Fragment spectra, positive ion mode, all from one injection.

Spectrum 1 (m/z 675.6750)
114.091, 5 C6H12NO+; 125.098, 5; 163.151, 20; 191.175, 7 C9H23N2O2+; 198.184, 5 C12H24NO+; 303.303, 14; 321.313, 25 C22H41O+; 322.315, 8; 338.342, 100 C22H44NO+; 339.342, 31
Best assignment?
A weak lead: FA 22:1 amide, C22H43NO, [2M+H]+. Another ion of the same compound would help confirm this. Retention 200 s. CE 20.

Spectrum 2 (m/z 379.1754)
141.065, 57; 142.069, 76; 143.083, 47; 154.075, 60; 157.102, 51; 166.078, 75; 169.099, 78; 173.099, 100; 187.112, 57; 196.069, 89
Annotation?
The ion is C20H27O7+. Much of the strong signal is not assigned to this ion. Retention 21 s. CE 20.

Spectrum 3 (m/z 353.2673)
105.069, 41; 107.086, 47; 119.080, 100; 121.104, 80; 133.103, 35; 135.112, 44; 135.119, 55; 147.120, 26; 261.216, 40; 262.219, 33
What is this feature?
Tentative composition C21H37O4+. Much of the strong signal is not assigned to this ion. Retention 91 s. CE 20.

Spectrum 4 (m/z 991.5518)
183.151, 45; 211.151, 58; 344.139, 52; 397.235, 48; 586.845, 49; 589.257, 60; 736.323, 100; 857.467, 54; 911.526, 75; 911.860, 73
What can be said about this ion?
Likely multiply charged ion. Another ion of the same compound would help confirm this. The spectrum may be mixed. Retention 117 s. CE 20.

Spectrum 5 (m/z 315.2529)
107.086, 45 C8H11+; 119.083, 14; 121.100, 58 C9H13+; 121.107, 54; 122.102, 31; 139.111, 100 C9H15O+; 139.119, 50; 140.117, 27; 185.116, 65 C10H17O3+; 185.124, 27
Which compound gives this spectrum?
[M+H]+ of C18H34O4; best candidate, uncertain: Dibutyl sebacate, CCCCOC(=O)CCCCCCCCC(=O)OCCCC. Retention 137 s. CE 20.
Structure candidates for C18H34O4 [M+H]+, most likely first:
- 0.52 Dibutyl sebacate, CCCCOC(=O)CCCCCCCCC(=O)OCCCC
- 0.05 10-octoxy-10-oxodecanoic acid, CCCCCCCCOC(=O)CCCCCCCCC(=O)O
- 0.04 bis(2-methylpropyl) decanedioate, CC(C)COC(=O)CCCCCCCCC(=O)OCC(C)C
- 0.39 none of these

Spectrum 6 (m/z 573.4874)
107.084, 9 C8H11+; 109.101, 14 C8H13+; 119.085, 5 C9H11+; 121.101, 12 C9H13+; 123.115, 4 C9H15+; 131.084, 3 C10H11+; 159.115, 3; 222.214, 4; 239.241, 4; 573.488, 100 C37H65O4+ precursor
Which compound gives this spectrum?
Tentative composition C37H65O4+. This scan alone may not settle the call. Retention 217 s. CE 20.

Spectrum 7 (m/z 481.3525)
121.066, 17 C8H9O+; 135.118, 6 C10H15+; 149.060, 100 C9H9O2+; 150.059, 6; 150.068, 4; 153.054, 68 C8H9O3+; 154.057, 10; 181.086, 94 C10H13O3+; 182.089, 20; 199.096, 17 C10H15O4+
Annotation?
Tentatively CCCCCCCCCCCCCCCC(O)CC(=O)OCCCc1cc(O)c(O)c(OC)c1 or a related isomer (C28H48O6, [M+H]+). Retention 163 s. CE 20.
Structure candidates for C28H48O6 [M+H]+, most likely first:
- 0.10 CCCCCCCCCCCCCCCC(O)CC(=O)OCCCc1cc(O)c(O)c(OC)c1
- 0.05 CCCCCCC(C)CCCCCCCC(O)CC(=O)OCCCc1cc(O)c(O)c(OC)c1 (in silico)
- 0.85 none of these

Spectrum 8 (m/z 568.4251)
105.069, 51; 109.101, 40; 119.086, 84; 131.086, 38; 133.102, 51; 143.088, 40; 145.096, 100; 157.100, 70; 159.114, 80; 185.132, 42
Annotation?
Tentative composition C40H55O2+. What was isolated is the M+1 isotope of that ion. Retention 208 s. CE 20.

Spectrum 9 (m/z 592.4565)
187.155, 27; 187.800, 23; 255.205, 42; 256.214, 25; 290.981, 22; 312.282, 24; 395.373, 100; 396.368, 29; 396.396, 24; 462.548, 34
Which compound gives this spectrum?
The ion is C35H62NO6+. This scan alone may not settle the call. Retention 197 s. CE 20.

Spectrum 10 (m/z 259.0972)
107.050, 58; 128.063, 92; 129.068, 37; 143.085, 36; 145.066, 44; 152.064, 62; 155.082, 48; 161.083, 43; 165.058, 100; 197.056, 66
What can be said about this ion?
Tentative composition C15H15O4+. Much of the strong signal is not assigned to this ion. Retention 20 s. CE 20.

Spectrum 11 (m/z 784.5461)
175.149, 11 C13H19+; 289.223, 7; 313.268, 6; 331.261, 16 C22H35O2+; 387.287, 55 C25H39O3+; 388.303, 7; 643.525, 100; 644.534, 46 C37H75NO5P+; 645.546, 13 C41H73O5+; 784.540, 34 C43H79NO9P+ precursor
What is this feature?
C43H79NO9P+; most likely C43H78NO9P as [M+H]+. No structure assigned. Retention 193 s. CE 20.

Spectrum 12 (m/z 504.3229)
263.049, 34; 264.049, 11; 319.108, 58 C17H20O4P+; 375.169, 100 C21H28O4P+; 375.188, 36; 376.164, 25 C20H27NO4P+; 376.186, 16; 431.235, 44 C25H36O4P+ (loss of C4H11N); 432.241, 13; 487.297, 14 C29H44O4P+ (loss of NH3)
Which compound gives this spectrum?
Tentative composition C29H47NO4P+. Retention 108 s. CE 20.

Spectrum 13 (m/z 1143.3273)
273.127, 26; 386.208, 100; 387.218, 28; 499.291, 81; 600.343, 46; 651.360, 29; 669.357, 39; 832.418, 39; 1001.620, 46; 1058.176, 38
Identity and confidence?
Likely multiply charged ion. Another ion of the same compound would help confirm this. The spectrum may be mixed. Retention 170 s. CE 20.

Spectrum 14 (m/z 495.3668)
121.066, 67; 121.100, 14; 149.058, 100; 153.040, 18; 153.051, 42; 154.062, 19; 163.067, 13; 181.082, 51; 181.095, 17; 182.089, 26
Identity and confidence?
Tentative composition C29H51O6+. This scan alone may not settle the call. Much of the strong signal is not assigned to this ion. Retention 176 s. CE 20.

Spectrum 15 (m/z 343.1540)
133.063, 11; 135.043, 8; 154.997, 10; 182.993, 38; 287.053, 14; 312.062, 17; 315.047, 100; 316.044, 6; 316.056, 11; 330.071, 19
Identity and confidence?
The ion is C20H23O5+. Another ion of the same compound would help confirm this. Much of the strong signal is not assigned to this ion. Retention 23 s. CE 20.

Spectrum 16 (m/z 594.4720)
109.099, 8; 135.118, 13 C10H15+; 145.049, 7 C6H9O4+; 147.101, 10 C7H15O3+; 149.133, 7 C11H17+; 161.134, 20 C12H17+; 257.226, 8 C19H29+; 287.265, 7; 397.381, 100 C29H49+; 398.383, 29
What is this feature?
[M+NH4]+ of C35H60O6; probably Daucosterol, CCC(CCC(C)C1CCC2C3CC=C4CC(OC5OC(CO)C(O)C(O)C5O)CCC4(C)C3CCC12C)C(C)C or a near isomer. Retention 204 s. CE 20.
Structure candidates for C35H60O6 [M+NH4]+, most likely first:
- 0.42 Daucosterol, CCC(CCC(C)C1CCC2C3CC=C4CC(OC5OC(CO)C(O)C(O)C5O)CCC4(C)C3CCC12C)C(C)C
- 0.07 CCC(CCC(C)C1CCC2CC3CC=C4C(OC5OC(CO)C(O)C(O)C5O)CCCC4(C)C3CC21C)C(C)C
- 0.06 CCC(CCC(C)C1CCC2(C)C3CC=C4CC(OC5OC(CO)C(O)C(O)C5O)CCC4C3CCC12C)C(C)C
- 0.45 none of these

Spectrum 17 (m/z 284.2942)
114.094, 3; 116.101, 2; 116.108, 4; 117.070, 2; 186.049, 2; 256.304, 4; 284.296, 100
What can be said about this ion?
Tentative composition C18H38NO+. Retention 167 s. CE 20.

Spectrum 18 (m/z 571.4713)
107.086, 16 C8H11+; 109.100, 8 C8H13+; 121.102, 15 C9H13+; 131.083, 4; 133.100, 4 C10H13+; 135.117, 10 C10H15+; 149.132, 5 C11H17+; 159.104, 11; 261.215, 5; 571.468, 100 C37H63O4+ precursor
Identity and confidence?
Tentative composition C37H63O4+. This scan alone may not settle the call. Retention 213 s. CE 20.

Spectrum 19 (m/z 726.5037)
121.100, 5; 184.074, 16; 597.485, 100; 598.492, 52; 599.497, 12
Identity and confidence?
The ion is C40H73NO8P+. Retention 221 s. CE 20.

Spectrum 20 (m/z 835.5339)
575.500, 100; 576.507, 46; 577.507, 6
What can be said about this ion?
A weak lead: PI 34:2, C43H79O13P, [M+H]+. Retention 223 s. CE 20.

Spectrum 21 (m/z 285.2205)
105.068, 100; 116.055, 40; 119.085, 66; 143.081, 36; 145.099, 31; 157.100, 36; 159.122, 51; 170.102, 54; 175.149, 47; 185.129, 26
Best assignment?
Tentative composition C20H29O+. Much of the strong signal is not assigned to this ion. Retention 24 s. CE 20.

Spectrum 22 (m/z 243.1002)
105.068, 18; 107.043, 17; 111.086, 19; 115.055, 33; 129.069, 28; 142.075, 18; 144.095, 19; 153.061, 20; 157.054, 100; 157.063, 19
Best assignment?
Tentative composition C15H15O3+. Much of the strong signal is not assigned to this ion. Retention 21 s. CE 20.

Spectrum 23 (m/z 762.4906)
231.168, 13; 277.183, 100; 278.185, 14; 359.230, 13; 589.437, 95; 590.436, 28 C35H60NO6+; 621.472, 54 C37H65O7+; 622.488, 14; 623.475, 12; 730.444, 13
Which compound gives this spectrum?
A weak lead: PE 34:3;O3, C39H72NO11P, [M+H]+. Retention 167 s. CE 20.

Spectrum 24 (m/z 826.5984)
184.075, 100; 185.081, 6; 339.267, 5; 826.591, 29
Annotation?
C46H85NO9P+; most likely C46H84NO9P as [M+H]+. No structure assigned. Class: Glycerophospholipids. Retention 192 s. CE 20.

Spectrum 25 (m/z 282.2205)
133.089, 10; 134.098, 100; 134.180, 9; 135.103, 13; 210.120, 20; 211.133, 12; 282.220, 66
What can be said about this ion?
Tentative composition C20H28N+. This scan alone may not settle the call. Much of the strong signal is not assigned to this ion. Retention 159 s. CE 20.

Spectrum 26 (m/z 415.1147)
131.087, 7 C10H11+; 167.069, 7 C9H11O3+; 187.116, 7; 188.067, 100; 188.101, 6; 201.082, 21; 201.168, 7; 241.084, 7; 359.055, 7 C16H16KO7+ (loss of C4H8); 359.204, 39
What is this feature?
Tentative composition C20H24KO7+. Another ion of the same compound would help confirm this. Retention 18 s. CE 20.

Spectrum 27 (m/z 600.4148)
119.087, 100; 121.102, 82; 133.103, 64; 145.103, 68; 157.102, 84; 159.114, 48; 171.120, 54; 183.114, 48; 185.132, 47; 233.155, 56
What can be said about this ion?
Fragments with one fitting formula: 121.102 C9H13+. No confident formula. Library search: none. Retention 153 s. CE 20.

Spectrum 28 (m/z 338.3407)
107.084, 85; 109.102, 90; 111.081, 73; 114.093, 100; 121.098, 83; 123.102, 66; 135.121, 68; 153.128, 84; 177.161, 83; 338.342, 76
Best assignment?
Tentative composition C22H44NO+. Much of the strong signal is not assigned to this ion. Retention 199 s. CE 20.

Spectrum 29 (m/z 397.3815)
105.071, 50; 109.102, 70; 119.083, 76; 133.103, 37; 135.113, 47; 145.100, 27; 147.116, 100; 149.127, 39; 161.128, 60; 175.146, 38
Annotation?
The ion is C29H49+. Possibly formed in the source. Much of the strong signal is not assigned to this ion. Retention 203 s. CE 20.

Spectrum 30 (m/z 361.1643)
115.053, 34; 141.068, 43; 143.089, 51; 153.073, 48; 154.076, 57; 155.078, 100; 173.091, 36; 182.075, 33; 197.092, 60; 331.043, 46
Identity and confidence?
The ion is C20H25O6+. Much of the strong signal is not assigned to this ion. Retention 22 s. CE 20.

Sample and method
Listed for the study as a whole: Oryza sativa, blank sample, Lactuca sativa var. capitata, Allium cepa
MS platform: Waters Xevo G2 Q-Tof
This injection: organism: Helianthus annuus; cultivar: Coconut ice; growth med: soil (promix and vermiculite); tissue: leaf, stem
Study: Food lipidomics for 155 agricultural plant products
